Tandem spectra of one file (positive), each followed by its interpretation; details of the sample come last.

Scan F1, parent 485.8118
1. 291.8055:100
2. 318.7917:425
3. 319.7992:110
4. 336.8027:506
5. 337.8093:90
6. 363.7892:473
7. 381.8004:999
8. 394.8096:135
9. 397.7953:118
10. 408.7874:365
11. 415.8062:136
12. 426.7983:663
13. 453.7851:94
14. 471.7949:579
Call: Reads as inorganic or metal-containing ion. Retention 3630 s.

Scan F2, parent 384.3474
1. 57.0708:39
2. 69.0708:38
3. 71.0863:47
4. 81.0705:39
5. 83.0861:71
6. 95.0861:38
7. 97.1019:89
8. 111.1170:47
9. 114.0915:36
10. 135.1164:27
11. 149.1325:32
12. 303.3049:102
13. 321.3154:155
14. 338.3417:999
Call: Ion formula C23H46NO3+; adduct and structure open. Retention 3643 s.

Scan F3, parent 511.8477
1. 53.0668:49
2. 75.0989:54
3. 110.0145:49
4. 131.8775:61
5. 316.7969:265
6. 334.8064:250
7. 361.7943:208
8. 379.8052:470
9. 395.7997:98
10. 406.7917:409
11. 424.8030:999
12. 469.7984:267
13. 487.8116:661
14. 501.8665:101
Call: Reads as inorganic or metal-containing ion. Retention 3645 s.

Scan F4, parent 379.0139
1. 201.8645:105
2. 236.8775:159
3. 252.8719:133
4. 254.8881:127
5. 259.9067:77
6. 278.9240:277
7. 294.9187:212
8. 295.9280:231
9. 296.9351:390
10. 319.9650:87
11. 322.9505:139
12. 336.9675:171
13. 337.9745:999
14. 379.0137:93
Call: Reads as inorganic or metal-containing ion. Retention 3646 s.

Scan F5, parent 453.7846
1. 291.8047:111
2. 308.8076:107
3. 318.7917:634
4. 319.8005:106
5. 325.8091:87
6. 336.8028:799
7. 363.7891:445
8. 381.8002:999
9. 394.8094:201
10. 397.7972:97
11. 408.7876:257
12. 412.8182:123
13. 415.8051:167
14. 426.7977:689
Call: Reads as inorganic or metal-containing ion. Retention 3647 s.

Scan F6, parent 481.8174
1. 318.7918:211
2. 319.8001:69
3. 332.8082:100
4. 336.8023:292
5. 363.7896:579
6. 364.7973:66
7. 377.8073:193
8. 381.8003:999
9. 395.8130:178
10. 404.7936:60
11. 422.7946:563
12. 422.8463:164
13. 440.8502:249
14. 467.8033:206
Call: Reads as inorganic or metal-containing ion. Retention 3649 s.

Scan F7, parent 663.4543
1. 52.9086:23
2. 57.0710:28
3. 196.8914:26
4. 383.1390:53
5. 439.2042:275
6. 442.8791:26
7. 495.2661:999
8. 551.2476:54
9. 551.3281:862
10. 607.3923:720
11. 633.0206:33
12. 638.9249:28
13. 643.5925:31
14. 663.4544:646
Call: Best ion formula, uncertain: C42H64O4P+. Another ion of the same compound would help confirm this. Retention 3650 s.

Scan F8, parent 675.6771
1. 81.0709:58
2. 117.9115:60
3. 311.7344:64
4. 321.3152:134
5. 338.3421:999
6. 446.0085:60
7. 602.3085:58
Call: Best ion formula, uncertain: C44H87N2O2+. Retention 3657 s.

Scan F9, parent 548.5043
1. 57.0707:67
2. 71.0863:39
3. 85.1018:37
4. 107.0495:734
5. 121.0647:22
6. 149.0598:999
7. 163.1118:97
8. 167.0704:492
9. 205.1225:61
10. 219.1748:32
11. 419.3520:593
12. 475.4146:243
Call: [M+NH4]+ of C35H62O3; probably Irganox 1076, CCCCCCCCCCCCCCCCCCOC(=O)CCc1cc(C(C)(C)C)c(O)c(C(C)(C)C)c1 or a near isomer. Class: Fatty Acyls. Retention 3658 s.
Ranked candidates for C35H62O3 [M+NH4]+: Irganox 1076, CCCCCCCCCCCCCCCCCCOC(=O)CCc1cc(C(C)(C)C)c(O)c(C(C)(C)C)c1: 0.73 | octadecyl 3-(2,3-ditert-butyl-4-hydroxyphenyl)propanoate, CCCCCCCCCCCCCCCCCCOC(=O)CCc1ccc(O)c(C(C)(C)C)c1C(C)(C)C: 0.05 | other: 0.22
Annotated peaks: 205.1225 C13H17O2+ | 167.0704 C9H11O3+ | 163.1118 C11H15O+ | 149.0598 C9H9O2+ | 107.0495 C7H7O+ | 57.0707 C4H9+

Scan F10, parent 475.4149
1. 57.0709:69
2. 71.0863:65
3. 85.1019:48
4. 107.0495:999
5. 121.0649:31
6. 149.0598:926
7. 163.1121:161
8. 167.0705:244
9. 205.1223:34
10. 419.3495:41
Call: [M+H]+ of C31H54O3; probably octadecyl 3-(3-tert-butyl-4-hydroxyphenyl)propanoate, CCCCCCCCCCCCCCCCCCOC(=O)CCc1ccc(O)c(C(C)(C)C)c1 or a near isomer. Retention 3661 s.
Ranked candidates for C31H54O3 [M+H]+: octadecyl 3-(3-tert-butyl-4-hydroxyphenyl)propanoate, CCCCCCCCCCCCCCCCCCOC(=O)CCc1ccc(O)c(C(C)(C)C)c1: 0.71 | tetradecyl 3-(3,5-ditert-butyl-4-hydroxyphenyl)propanoate, CCCCCCCCCCCCCCOC(=O)CCc1cc(C(C)(C)C)c(O)c(C(C)(C)C)c1: 0.04 | other: 0.25
Annotated peaks: 167.0705 C9H11O3+ | 163.1121 C11H15O+ | 149.0598 C9H9O2+ | 107.0495 C7H7O+ | 85.1019 C6H13+ | 71.0863 C5H11+ | 57.0709 C4H9+

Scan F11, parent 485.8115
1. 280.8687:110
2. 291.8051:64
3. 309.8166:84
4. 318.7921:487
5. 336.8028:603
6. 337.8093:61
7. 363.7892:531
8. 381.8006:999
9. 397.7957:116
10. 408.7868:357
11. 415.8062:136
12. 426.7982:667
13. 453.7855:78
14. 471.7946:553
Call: Reads as inorganic or metal-containing ion. Retention 3661 s.

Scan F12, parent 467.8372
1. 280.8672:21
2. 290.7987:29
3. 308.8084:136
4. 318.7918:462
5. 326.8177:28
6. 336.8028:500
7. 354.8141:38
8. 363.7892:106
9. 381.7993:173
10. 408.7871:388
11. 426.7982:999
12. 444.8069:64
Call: Reads as inorganic or metal-containing ion. Retention 3663 s.

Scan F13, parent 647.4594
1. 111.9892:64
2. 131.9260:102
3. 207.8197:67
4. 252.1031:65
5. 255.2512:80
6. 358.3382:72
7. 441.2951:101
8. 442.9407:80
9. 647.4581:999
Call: Best ion formula, uncertain: C42H64O3P+. Retention 3671 s.

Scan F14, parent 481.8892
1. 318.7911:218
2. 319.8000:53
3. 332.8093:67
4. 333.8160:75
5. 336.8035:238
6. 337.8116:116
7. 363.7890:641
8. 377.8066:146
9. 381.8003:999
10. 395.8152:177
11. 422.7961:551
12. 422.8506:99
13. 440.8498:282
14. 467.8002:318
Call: Reads as inorganic or metal-containing ion. Retention 3680 s.

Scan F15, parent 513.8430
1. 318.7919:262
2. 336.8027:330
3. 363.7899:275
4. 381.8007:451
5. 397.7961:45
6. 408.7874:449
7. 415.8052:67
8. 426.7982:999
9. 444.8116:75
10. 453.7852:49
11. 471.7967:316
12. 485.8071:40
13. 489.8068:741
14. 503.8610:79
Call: Reads as inorganic or metal-containing ion. Retention 3697 s.

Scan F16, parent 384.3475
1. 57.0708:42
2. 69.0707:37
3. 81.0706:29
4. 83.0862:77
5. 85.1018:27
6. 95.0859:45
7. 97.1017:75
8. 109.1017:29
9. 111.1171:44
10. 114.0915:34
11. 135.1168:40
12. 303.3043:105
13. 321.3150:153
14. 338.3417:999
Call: Ion formula C23H46NO3+; adduct and structure open. Retention 3697 s.

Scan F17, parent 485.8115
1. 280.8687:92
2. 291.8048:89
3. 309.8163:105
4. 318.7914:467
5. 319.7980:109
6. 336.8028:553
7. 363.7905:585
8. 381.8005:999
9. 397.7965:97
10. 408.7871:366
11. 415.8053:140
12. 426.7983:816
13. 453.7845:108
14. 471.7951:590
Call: Reads as inorganic or metal-containing ion. Retention 3700 s.

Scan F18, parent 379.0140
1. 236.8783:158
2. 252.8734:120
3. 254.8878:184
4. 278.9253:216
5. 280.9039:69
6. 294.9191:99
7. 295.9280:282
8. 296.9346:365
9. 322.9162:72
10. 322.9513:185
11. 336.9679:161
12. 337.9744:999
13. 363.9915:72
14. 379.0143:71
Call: Reads as inorganic or metal-containing ion. Retention 3701 s.

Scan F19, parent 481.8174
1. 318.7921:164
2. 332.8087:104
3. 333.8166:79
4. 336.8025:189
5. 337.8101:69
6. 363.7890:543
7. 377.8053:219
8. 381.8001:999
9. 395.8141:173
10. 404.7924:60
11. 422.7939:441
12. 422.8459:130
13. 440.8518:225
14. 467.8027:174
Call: Reads as inorganic or metal-containing ion. Retention 3705 s.

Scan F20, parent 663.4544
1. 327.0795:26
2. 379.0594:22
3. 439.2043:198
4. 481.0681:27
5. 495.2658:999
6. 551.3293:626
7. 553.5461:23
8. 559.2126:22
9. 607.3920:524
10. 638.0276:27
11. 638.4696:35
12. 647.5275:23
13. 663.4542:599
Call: [M+H]+ of C42H63O4P, probably Tris(2,4-di-tert-butylphenyl)phosphate, CC(C)(C)c1ccc(OP(=O)(Oc2ccc(C(C)(C)C)cc2C(C)(C)C)Oc2ccc(C(C)(C)C)cc2C(C)(C)C)c(C(C)(C)C)c1. Class: Organic phosphoric acids and derivatives. Retention 3711 s.
Ranked candidates for C42H63O4P [M+H]+: Tris(2,4-di-tert-butylphenyl)phosphate, CC(C)(C)c1ccc(OP(=O)(Oc2ccc(C(C)(C)C)cc2C(C)(C)C)Oc2ccc(C(C)(C)C)cc2C(C)(C)C)c(C(C)(C)C)c1: 0.79 | tris(3,5-ditert-butylphenyl) phosphate, CC(C)(C)c1cc(OP(=O)(Oc2cc(C(C)(C)C)cc(C(C)(C)C)c2)Oc2cc(C(C)(C)C)cc(C(C)(C)C)c2)cc(C(C)(C)C)c1: 0.04 | other: 0.17
Annotated peaks: 663.4542 precursor | 607.3920 C38H56O4P+ | 551.3293 C34H48O4P+ | 439.2043 C26H32O4P+

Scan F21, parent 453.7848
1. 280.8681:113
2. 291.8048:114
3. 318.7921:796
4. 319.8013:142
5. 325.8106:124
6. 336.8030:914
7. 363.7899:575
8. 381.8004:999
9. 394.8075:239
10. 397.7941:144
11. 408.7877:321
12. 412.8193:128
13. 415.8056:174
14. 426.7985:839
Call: Reads as inorganic or metal-containing ion. Retention 3711 s.

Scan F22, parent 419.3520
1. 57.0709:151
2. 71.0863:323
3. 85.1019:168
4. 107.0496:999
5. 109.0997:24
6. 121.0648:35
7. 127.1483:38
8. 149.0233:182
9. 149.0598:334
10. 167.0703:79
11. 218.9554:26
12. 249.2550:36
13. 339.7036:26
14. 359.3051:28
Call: Likely formula C27H46O3 ([M+H]+, ion C27H47O3+). Class: Fatty Acyls. Retention 3714 s.
Ranked candidates for C27H46O3 [M+H]+: octadecyl 3-(4-hydroxyphenyl)propanoate, CCCCCCCCCCCCCCCCCCOC(=O)CCc1ccc(O)cc1: 0.29 | other: 0.71
Annotated peaks: 167.0703 C9H11O3+ | 149.0598 C9H9O2+ | 107.0496 C7H7O+ | 85.1019 C6H13+ | 71.0863 C5H11+ | 57.0709 C4H9+

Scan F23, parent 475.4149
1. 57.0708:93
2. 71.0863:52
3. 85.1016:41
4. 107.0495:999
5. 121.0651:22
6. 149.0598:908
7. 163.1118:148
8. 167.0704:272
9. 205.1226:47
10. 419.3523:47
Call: [M+H]+ of C31H54O3; probably octadecyl 3-(3-tert-butyl-4-hydroxyphenyl)propanoate, CCCCCCCCCCCCCCCCCCOC(=O)CCc1ccc(O)c(C(C)(C)C)c1 or a near isomer. Retention 3715 s.
Ranked candidates for C31H54O3 [M+H]+: octadecyl 3-(3-tert-butyl-4-hydroxyphenyl)propanoate, CCCCCCCCCCCCCCCCCCOC(=O)CCc1ccc(O)c(C(C)(C)C)c1: 0.71 | tetradecyl 3-(3,5-ditert-butyl-4-hydroxyphenyl)propanoate, CCCCCCCCCCCCCCOC(=O)CCc1cc(C(C)(C)C)c(O)c(C(C)(C)C)c1: 0.04 | other: 0.25
Annotated peaks: 205.1226 C13H17O2+ | 167.0704 C9H11O3+ | 163.1118 C11H15O+ | 149.0598 C9H9O2+ | 107.0495 C7H7O+ | 85.1016 C6H13+ | 71.0863 C5H11+ | 57.0708 C4H9+

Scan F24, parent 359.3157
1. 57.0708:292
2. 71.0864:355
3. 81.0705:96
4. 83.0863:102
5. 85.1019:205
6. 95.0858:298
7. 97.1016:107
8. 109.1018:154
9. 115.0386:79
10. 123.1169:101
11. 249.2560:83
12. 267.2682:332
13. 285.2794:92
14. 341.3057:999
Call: Probably MG 18:0, C21H42O4, as [M+H]+. Retention 3719 s.
Annotated peaks: 341.3057 C21H41O3+ | 285.2794 C18H37O2+ | 123.1169 C9H15+ | 115.0386 C5H7O3+ | 109.1018 C8H13+ | 97.1016 C7H13+ | 95.0858 C7H11+ | 85.1019 C6H13+ | 83.0863 C6H11+ | 81.0705 C6H9+ | 71.0864 C5H11+ | 57.0708 C4H9+

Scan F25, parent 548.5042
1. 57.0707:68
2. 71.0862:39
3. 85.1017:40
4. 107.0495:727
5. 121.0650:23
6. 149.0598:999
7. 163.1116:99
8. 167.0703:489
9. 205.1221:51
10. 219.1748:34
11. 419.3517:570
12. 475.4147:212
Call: [M+NH4]+ of C35H62O3; probably Irganox 1076, CCCCCCCCCCCCCCCCCCOC(=O)CCc1cc(C(C)(C)C)c(O)c(C(C)(C)C)c1 or a near isomer. Class: Fatty Acyls. Retention 3720 s.
Ranked candidates for C35H62O3 [M+NH4]+: Irganox 1076, CCCCCCCCCCCCCCCCCCOC(=O)CCc1cc(C(C)(C)C)c(O)c(C(C)(C)C)c1: 0.73 | octadecyl 3-(2,3-ditert-butyl-4-hydroxyphenyl)propanoate, CCCCCCCCCCCCCCCCCCOC(=O)CCc1ccc(O)c(C(C)(C)C)c1C(C)(C)C: 0.05 | other: 0.22
Annotated peaks: 167.0703 C9H11O3+ | 163.1116 C11H15O+ | 149.0598 C9H9O2+ | 107.0495 C7H7O+ | 85.1017 C6H13+ | 57.0707 C4H9+

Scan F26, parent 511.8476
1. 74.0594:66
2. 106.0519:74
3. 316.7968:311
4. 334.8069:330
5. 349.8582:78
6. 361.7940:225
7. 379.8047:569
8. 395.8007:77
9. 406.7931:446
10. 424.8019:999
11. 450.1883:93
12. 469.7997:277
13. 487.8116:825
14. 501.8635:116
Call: Reads as inorganic or metal-containing ion. Retention 3723 s.

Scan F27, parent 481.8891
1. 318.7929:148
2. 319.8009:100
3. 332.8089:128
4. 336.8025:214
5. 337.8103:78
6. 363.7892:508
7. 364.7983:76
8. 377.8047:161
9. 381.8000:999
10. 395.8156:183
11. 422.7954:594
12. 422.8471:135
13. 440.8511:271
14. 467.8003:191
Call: Reads as inorganic or metal-containing ion. Retention 3724 s.

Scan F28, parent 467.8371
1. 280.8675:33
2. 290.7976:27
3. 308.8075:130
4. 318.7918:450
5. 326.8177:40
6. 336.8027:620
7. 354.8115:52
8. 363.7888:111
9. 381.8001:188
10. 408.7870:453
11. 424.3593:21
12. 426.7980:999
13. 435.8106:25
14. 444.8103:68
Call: Reads as inorganic or metal-containing ion. Retention 3726 s.

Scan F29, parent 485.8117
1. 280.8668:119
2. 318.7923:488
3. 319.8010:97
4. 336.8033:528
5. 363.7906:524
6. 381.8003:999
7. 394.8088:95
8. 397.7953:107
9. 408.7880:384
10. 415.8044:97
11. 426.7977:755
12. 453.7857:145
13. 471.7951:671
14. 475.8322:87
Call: Reads as inorganic or metal-containing ion. Retention 3746 s.

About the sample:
Species: Natronolimnobius innermongolicus
Mass spectrometer: Q Exactive
This injection: strain: JCM 12255; material: archaeal cells, intact polar lipids
Title: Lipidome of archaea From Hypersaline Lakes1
Keywords: hypersaline lakes, lipids, archaea, sulfur-respiring haloarchaea
Repository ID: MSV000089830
